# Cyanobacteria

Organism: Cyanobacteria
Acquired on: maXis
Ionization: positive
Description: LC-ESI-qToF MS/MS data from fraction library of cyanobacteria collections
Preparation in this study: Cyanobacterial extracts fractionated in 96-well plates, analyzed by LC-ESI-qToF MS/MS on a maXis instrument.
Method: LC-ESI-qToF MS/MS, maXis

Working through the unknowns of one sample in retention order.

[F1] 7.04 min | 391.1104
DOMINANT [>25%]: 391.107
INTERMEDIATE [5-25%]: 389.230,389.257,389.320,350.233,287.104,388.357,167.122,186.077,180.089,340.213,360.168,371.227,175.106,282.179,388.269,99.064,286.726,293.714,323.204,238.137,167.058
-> Tentative composition C21H21NaO4P+. Another ion of the same compound would help confirm this.

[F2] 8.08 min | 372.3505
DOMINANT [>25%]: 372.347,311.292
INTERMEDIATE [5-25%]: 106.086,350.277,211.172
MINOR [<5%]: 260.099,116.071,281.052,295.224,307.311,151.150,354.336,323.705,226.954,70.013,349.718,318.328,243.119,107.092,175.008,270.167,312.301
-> Tentative composition C22H46NO3+.

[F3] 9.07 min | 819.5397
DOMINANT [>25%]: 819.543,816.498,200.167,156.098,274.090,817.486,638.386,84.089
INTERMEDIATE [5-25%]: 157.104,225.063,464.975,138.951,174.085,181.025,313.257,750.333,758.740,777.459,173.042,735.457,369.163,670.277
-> Tentative composition C41H81NaO12P+. Another ion of the same compound would help confirm this.

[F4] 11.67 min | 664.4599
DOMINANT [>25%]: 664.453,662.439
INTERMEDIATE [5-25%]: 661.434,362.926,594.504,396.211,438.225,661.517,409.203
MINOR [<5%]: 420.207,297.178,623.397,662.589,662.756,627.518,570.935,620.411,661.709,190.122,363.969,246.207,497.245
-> Tentative composition C42H64O4P+. The selected precursor is its M+1 isotope peak.
